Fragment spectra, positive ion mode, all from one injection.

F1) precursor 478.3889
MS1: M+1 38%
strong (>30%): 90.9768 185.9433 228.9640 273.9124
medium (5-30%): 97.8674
Ion formula probably C29H52NO4+. Some main peaks are unassigned, so the spectrum may be mixed. tR 339 s. Collision energy 23.

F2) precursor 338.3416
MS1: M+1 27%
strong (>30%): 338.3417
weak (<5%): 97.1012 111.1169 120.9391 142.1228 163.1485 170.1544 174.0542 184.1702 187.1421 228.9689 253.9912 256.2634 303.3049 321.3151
Losses from the precursor: NH3 to 321.3151, H2O + NH3 to 303.3049. Tentatively the lipid FA 22:1 amide (C22H43NO, [M+H]+). tR 340 s. Collision energy 23.

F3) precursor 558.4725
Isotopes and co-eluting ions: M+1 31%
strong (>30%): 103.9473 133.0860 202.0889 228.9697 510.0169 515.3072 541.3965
Ion formula probably C32H64NO6+. A better scan would help confirm this. Some main peaks are unassigned, so the spectrum may be mixed. tR 341 s. Collision energy 23.

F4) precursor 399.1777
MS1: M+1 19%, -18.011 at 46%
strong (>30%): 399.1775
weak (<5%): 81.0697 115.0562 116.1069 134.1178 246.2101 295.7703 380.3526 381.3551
No formula scored well. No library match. tR 338 s. Collision energy 23.

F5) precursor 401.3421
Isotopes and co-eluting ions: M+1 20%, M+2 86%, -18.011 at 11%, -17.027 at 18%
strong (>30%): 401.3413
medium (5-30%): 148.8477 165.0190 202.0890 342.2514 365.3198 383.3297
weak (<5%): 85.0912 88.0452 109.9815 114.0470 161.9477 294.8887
Ion formula probably C27H45O2+. A better scan would help confirm this. tR 338 s. Collision energy 23.

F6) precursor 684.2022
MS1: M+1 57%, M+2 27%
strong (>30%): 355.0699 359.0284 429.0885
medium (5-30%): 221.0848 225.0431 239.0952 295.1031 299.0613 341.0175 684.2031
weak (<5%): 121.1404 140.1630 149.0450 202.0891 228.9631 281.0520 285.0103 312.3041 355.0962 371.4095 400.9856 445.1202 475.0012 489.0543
Likely siloxane background ion. tR 339 s. Collision energy 23.

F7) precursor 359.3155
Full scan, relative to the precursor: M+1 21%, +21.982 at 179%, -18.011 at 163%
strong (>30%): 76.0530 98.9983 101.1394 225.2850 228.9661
Ion formula probably C21H43O4+. Some main peaks are unassigned, so the spectrum may be mixed. tR 337 s. Collision energy 23.

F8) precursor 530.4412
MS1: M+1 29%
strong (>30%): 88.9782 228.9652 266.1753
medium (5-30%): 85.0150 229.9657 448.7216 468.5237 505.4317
Ion formula probably C30H60NO6+. A better scan would help confirm this. tR 340 s. Collision energy 23.

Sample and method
Sample origin: Homo sapiens
Instrument: Thermo Orbitrap Exploris 240
Study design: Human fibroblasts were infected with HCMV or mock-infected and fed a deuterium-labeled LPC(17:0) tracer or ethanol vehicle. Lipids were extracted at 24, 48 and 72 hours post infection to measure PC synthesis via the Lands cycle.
Run details: material: cultured fibroblast cells; time: 72 hours post infection; strain: HFF-hTERT fibroblasts; treatment: HCMV infection (TB40/E-GFP); chromatography: Reversed phase; Phenomenex Kinetex C18 (100 x 2.1mm,2.6um)
Project: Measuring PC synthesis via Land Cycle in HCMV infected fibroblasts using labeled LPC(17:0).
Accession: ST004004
